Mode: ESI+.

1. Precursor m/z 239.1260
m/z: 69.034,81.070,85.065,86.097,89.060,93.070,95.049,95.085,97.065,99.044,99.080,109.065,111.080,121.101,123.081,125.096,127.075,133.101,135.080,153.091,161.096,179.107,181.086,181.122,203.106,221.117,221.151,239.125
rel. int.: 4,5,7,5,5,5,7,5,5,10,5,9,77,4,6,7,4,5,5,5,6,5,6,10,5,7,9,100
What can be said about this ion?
Tentative composition C11H20NaO4+. Another ion of the same compound would help confirm this. Elutes at 2.1 min.
Annotated peaks: 69.034 = C4H5O+; 81.070 = C6H9+; 85.065 = C5H9O+; 89.060 = C4H9O2+; 93.070 = C7H9+; 95.049 = C6H7O+; 95.085 = C7H11+; 97.065 = C6H9O+; 99.044 = C5H7O2+; 99.080 = C6H11O+; 109.065 = C7H9O+; 111.080 = C7H11O+; 123.081 = C8H11O+; 127.075 = C7H11O2+; 135.080 = C9H11O+; 153.091 = C9H13O2+ (loss of C2H7NaO2); 161.096 = C11H13O+ (loss of H7NaO3); 179.107 = C11H15O2+ (loss of H5NaO2); 181.122 = C11H17O2+ (loss of H3NaO2); 239.125 = precursor

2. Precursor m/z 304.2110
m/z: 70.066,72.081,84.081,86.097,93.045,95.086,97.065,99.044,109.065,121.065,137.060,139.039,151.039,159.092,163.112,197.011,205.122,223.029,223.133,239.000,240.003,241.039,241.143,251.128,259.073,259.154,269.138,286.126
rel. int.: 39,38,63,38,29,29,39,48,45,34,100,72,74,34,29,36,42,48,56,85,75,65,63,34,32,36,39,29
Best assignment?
A weak lead: CAR 8:0;O, C15H29NO5, [M+H]+. This scan alone may not settle the call. Elutes at 2.1 min.
Annotated peaks: 70.066 = C4H8N+; 72.081 = C4H10N+; 84.081 = C5H10N+; 86.097 = C5H12N+; 95.086 = C7H11+; 97.065 = C6H9O+; 99.044 = C5H7O2+; 109.065 = C7H9O+; 121.065 = C8H9O+; 137.060 = C8H9O2+; 139.039 = C7H7O3+; 151.039 = C8H7O3+; 163.112 = C11H15O+; 205.122 = C13H17O2+ (loss of C2H13NO3); 223.133 = C13H19O3+ (loss of C2H11NO2); 241.143 = C13H21O4+ (loss of C2H9NO); 259.154 = C13H23O5+ (loss of C2H7N)

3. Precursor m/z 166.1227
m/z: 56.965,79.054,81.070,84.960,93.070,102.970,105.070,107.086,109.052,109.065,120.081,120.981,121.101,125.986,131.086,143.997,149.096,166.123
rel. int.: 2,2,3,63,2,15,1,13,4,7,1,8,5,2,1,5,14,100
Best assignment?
Ion formula C10H16NO+; adduct and structure open. Elutes at 2.3 min.

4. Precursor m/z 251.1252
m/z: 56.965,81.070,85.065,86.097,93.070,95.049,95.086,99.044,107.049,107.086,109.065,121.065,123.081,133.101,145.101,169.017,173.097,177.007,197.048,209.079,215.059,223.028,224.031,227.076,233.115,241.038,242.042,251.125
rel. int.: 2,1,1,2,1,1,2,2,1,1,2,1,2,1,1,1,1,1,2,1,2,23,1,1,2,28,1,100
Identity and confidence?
Tentative composition C12H20NaO4+. This scan alone may not settle the call. Elutes at 2.1 min.

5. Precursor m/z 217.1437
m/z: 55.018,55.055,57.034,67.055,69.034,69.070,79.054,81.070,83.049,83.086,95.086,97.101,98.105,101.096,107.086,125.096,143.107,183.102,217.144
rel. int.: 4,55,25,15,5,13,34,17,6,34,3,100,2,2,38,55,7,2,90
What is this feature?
A weak lead: MG 8:0;O, C11H22O5, [M+H-H2O]+. Elutes at 2.3 min.
Annotated peaks: 55.018 = C3H3O+; 55.055 = C4H7+; 57.034 = C3H5O+; 67.055 = C5H7+; 69.034 = C4H5O+; 69.070 = C5H9+; 79.054 = C6H7+; 81.070 = C6H9+; 83.049 = C5H7O+; 83.086 = C6H11+; 97.101 = C7H13+; 107.086 = C8H11+; 143.107 = C8H15O2+ (loss of C3H6O2); 217.144 = precursor

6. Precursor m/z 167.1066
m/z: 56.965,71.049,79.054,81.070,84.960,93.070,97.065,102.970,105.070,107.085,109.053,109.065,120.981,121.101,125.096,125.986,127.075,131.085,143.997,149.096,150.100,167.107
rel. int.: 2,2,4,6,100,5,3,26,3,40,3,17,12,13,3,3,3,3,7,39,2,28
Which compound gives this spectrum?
Ion C10H15O2+, likely [M+H]+ of C10H14O2; structure open. Elutes at 2.3 min.

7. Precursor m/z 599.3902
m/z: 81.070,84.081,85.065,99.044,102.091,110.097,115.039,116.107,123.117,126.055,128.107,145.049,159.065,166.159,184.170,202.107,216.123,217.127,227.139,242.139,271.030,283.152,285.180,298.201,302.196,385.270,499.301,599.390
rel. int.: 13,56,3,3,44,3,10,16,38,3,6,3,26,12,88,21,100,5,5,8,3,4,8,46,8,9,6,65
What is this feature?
Tentative composition C31H55N2O9+. Elutes at 2.1 min.
Annotated peaks: 81.070 = C6H9+; 84.081 = C5H10N+; 102.091 = C5H12NO+; 115.039 = C5H7O3+; 116.107 = C6H14NO+; 123.117 = C9H15+; 128.107 = C7H14NO+; 159.065 = C7H11O4+; 166.159 = C11H20N+; 184.170 = C11H22NO+; 202.107 = C9H16NO4+; 216.123 = C10H18NO4+; 227.139 = C11H19N2O3+; 242.139 = C12H20NO4+; 285.180 = C14H25N2O4+; 298.201 = C16H28NO4+; 302.196 = C15H28NO5+; 385.270 = C20H37N2O5+; 499.301 = C25H43N2O8+; 599.390 = precursor

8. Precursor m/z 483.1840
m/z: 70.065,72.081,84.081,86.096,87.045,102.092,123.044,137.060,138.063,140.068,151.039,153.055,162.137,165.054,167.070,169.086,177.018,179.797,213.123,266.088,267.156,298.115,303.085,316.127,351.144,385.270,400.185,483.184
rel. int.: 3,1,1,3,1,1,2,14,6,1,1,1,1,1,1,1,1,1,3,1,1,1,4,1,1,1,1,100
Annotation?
Low-mass fragments fit 102.092 C5H12NO+, 87.045 C4H7O2+, 86.096 C5H12N+, 84.081 C5H10N+, 72.081 C4H10N+, 70.065 C4H8N+. No confident formula. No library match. Elutes at 2.2 min.

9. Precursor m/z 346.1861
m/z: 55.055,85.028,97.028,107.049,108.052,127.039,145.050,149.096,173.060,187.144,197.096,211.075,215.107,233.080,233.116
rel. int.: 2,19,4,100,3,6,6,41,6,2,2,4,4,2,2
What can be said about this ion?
Likely Rhododendrin, CC(CCc1ccc(O)cc1)OC1OC(CO)C(O)C(O)C1O or a close isomer (C16H24O7, [M+NH4]+). Class: Fatty Acyls. Elutes at 2.2 min.
Annotated peaks: 85.028 = C4H5O2+; 97.028 = C5H5O2+; 107.049 = C7H7O+; 127.039 = C6H7O3+; 145.050 = C6H9O4+; 149.096 = C10H13O+; 173.060 = C11H9O2+
Structure candidates for C16H24O7 [M+NH4]+, most likely first: Rhododendrin, CC(CCc1ccc(O)cc1)OC1OC(CO)C(O)C(O)C1O, p=70%; CC(O)CCc1ccc(OC2OC(CO)C(O)C(O)C2O)cc1, p=6%; other, p=24%

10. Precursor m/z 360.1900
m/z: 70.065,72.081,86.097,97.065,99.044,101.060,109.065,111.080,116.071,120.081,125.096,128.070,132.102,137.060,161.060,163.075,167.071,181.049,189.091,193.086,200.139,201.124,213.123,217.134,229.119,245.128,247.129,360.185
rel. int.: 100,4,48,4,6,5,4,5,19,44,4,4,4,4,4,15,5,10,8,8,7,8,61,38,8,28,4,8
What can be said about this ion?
Tentatively Phe-Pro-Pro, NC(Cc1ccccc1)C(=O)N1CCCC1C(=O)N1CCCC1C(=O)O or a related isomer (C19H25N3O4, [M+H]+). This scan alone may not settle the call. Elutes at 2.2 min.
Annotated peaks: 70.065 = C4H8N+; 86.097 = C5H12N+; 99.044 = C5H7O2+; 101.060 = C5H9O2+; 111.080 = C7H11O+; 116.071 = C5H10NO2+; 120.081 = C8H10N+; 132.102 = C6H14NO2+; 137.060 = C8H9O2+; 163.075 = C10H11O2+; 167.071 = C9H11O3+; 181.049 = C9H9O4+; 189.091 = C12H13O2+; 193.086 = C11H13O3+; 200.139 = C9H18N3O2+; 201.124 = C9H17N2O3+; 213.123 = C10H17N2O3+; 217.134 = C13H17N2O+; 229.119 = C10H17N2O4+; 245.128 = C14H17N2O2+
Structure candidates for C19H25N3O4 [M+H]+, most likely first: Phe-Pro-Pro, NC(Cc1ccccc1)C(=O)N1CCCC1C(=O)N1CCCC1C(=O)O, p=59%; other, p=41%

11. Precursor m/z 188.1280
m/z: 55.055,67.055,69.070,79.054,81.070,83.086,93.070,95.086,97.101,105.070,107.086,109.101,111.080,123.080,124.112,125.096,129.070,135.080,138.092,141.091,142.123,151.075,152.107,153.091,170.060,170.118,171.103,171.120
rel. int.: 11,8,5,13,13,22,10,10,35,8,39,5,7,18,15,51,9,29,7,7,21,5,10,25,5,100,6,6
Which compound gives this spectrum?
Tentatively 9-amino-9-oxononanoic acid, NC(=O)CCCCCCCC(=O)O (C9H17NO3, [M+H]+). Elutes at 2.2 min.
Annotated peaks: 55.055 = C4H7+; 67.055 = C5H7+; 69.070 = C5H9+; 79.054 = C6H7+; 81.070 = C6H9+; 83.086 = C6H11+; 93.070 = C7H9+ (loss of C2H9NO3); 95.086 = C7H11+ (loss of C2H7NO3); 97.101 = C7H13+ (loss of C2H5NO3); 105.070 = C8H9+ (loss of CH9NO3); 107.086 = C8H11+ (loss of CH7NO3); 109.101 = C8H13+ (loss of CH5NO3); 111.080 = C7H11O+ (loss of C2H7NO2); 123.080 = C8H11O+ (loss of CH7NO2); 124.112 = C8H14N+ (loss of CH2O2 + H2O); 135.080 = C9H11O+ (loss of 2 H2O + NH3); 138.092 = C8H12NO+ (loss of CH6O2); 141.091 = C8H13O2+ (loss of CH5NO); 142.123 = C8H16NO+ (loss of CH2O2); 152.107 = C9H14NO+ (loss of 2 H2O); 153.091 = C9H13O2+ (loss of H2O + NH3); 170.118 = C9H16NO2+ (loss of H2O); 171.103 = C9H15O3+ (loss of NH3)
Structure candidates for C9H17NO3 [M+H]+, most likely first: 9-amino-9-oxononanoic acid, NC(=O)CCCCCCCC(=O)O, p=50%; 8-amino-7-oxononanoic acid, CC(N)C(=O)CCCCCC(=O)O, p=7%; 8-amino-2-methyl-8-oxooctanoic acid, CC(CCCCCC(N)=O)C(=O)O, p=5%; other, p=38%

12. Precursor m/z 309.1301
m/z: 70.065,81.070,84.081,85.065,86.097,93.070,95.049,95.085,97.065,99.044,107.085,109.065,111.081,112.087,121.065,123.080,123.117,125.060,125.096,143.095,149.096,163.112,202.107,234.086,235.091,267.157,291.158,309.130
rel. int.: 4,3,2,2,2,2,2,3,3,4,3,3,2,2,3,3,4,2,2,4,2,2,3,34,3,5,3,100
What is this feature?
Low-mass fragments fit 123.117 C9H15+, 121.065 C8H9O+, 112.087 C5H10N3+, 111.081 C7H11O+, 107.085 C8H11+, 95.085 C7H11+, 93.070 C7H9+, 86.097 C5H12N+, 84.081 C5H10N+, 81.070 C6H9+, 70.065 C4H8N+. Formula candidates: C12H17N6O4+ 0.25; C12H25N2O3S2+ 0.09. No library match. Elutes at 2.2 min.

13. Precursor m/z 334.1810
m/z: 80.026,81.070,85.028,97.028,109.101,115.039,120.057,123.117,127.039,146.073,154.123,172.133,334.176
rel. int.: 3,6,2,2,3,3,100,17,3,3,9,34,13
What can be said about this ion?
Formula candidates: C22H24NO2+ 0.69. If right, neutral C22H23NO2, [M+H]+. If C22H24NO2+: assigned ions: 154.123 C9H16NO+, 123.117 C9H15+, 81.070 C6H9+. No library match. Elutes at 2.2 min.

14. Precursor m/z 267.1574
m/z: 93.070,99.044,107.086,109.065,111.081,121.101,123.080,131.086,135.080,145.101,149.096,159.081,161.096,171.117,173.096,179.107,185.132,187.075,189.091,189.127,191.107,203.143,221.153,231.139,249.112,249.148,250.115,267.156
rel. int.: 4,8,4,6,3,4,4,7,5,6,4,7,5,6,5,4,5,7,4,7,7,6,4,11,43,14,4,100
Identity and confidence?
Neutral losses: H2O to 249.148. Low-mass fragments fit 149.096 C10H13O+, 145.101 C11H13+, 131.086 C10H11+, 111.081 C7H11O+, 107.086 C8H11+, 93.070 C7H9+. No confident formula. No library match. Elutes at 2.3 min.

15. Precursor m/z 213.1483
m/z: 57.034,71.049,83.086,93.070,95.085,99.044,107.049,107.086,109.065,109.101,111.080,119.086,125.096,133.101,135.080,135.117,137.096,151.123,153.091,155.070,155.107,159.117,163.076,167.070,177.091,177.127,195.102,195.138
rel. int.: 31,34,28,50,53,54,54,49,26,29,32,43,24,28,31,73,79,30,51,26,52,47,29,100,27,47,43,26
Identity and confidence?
Ion C12H21O3+, likely [M+H]+ of C12H20O3; structure open. Elutes at 2.2 min.
Annotated peaks: 57.034 = C3H5O+; 71.049 = C4H7O+; 83.086 = C6H11+; 93.070 = C7H9+; 95.085 = C7H11+; 99.044 = C5H7O2+; 107.049 = C7H7O+; 107.086 = C8H11+; 109.065 = C7H9O+; 109.101 = C8H13+; 111.080 = C7H11O+; 119.086 = C9H11+ (loss of C3H10O3); 135.080 = C9H11O+ (loss of C3H10O2); 135.117 = C10H15+ (loss of C2H6O3); 137.096 = C9H13O+ (loss of C3H8O2); 153.091 = C9H13O2+ (loss of C3H8O); 155.070 = C8H11O3+ (loss of C4H10); 155.107 = C9H15O2+ (loss of C3H6O); 159.117 = C12H15+ (loss of 3 H2O); 177.127 = C12H17O+ (loss of 2 H2O); 195.138 = C12H19O2+ (loss of H2O)

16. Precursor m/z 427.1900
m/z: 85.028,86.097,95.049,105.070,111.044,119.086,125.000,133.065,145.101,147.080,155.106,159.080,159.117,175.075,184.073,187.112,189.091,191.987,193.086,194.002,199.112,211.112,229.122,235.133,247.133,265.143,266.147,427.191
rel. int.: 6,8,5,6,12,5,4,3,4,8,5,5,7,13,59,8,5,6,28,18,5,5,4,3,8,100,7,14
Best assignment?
Low-mass fragments fit 159.117 C12H15+, 105.070 C8H9+, 86.097 C5H12N+, 85.028 C4H5O2+. Formula candidates: C20H31N2O6S+ 0.21. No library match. Elutes at 2.1 min.

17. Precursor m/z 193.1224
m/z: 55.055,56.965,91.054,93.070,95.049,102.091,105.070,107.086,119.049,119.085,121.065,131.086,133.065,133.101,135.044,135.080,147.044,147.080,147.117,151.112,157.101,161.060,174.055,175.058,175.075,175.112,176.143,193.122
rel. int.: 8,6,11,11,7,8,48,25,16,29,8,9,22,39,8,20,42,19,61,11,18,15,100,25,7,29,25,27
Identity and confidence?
Ion formula C12H17O2+; adduct and structure open. Elutes at 2.2 min.
Annotated peaks: 55.055 = C4H7+; 91.054 = C7H7+; 93.070 = C7H9+; 95.049 = C6H7O+ (loss of C6H10O); 105.070 = C8H9+ (loss of C4H8O2); 107.086 = C8H11+ (loss of C4H6O2); 119.049 = C8H7O+ (loss of C4H10O); 119.085 = C9H11+ (loss of C3H6O2); 121.065 = C8H9O+ (loss of C4H8O); 131.086 = C10H11+ (loss of C2H6O2); 133.065 = C9H9O+ (loss of C3H8O); 135.044 = C8H7O2+ (loss of C4H10); 135.080 = C9H11O+ (loss of C3H6O); 147.080 = C10H11O+ (loss of C2H6O); 147.117 = C11H15+ (loss of CH2O2); 151.112 = C10H15O+ (loss of C2H2O); 157.101 = C12H13+ (loss of 2 H2O); 175.112 = C12H15O+ (loss of H2O); 193.122 = precursor

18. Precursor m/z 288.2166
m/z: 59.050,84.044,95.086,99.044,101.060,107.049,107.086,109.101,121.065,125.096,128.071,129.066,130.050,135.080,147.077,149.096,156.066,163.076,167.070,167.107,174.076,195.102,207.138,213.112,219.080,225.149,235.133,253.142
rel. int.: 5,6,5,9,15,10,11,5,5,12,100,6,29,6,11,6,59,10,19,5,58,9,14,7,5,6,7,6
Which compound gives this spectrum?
Tentative composition C15H30NO4+. This scan alone may not settle the call. Elutes at 2.3 min.
Annotated peaks: 59.050 = C3H7O+; 95.086 = C7H11+; 99.044 = C5H7O2+; 101.060 = C5H9O2+; 107.049 = C7H7O+; 107.086 = C8H11+; 109.101 = C8H13+; 121.065 = C8H9O+; 135.080 = C9H11O+; 149.096 = C10H13O+; 156.066 = C7H10NO3+; 174.076 = C7H12NO4+; 207.138 = C13H19O2+ (loss of C2H11NO2); 225.149 = C13H21O3+ (loss of C2H9NO)

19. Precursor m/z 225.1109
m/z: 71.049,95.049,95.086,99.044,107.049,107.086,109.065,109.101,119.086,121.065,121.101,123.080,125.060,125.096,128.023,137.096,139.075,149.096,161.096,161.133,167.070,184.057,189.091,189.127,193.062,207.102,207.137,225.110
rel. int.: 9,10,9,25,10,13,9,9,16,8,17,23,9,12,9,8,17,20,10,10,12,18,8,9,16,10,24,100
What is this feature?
Neutral losses: H2O to 207.102, CH2O2 + H2O to 161.096. Low-mass fragments fit 119.086 C9H11+, 109.101 C8H13+, 107.086 C8H11+, 95.086 C7H11+, 71.049 C4H7O+. No confident formula. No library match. Elutes at 2.1 min.

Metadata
Species: Homo sapiens
Acquired on: Q Exactive
Clinical group: healthy
Material: anal region
Method: C18 positive ESI, Q Exactive
Extract: ethanol-water (9:1)
Dataset: Amerindians UrbanizationGradient
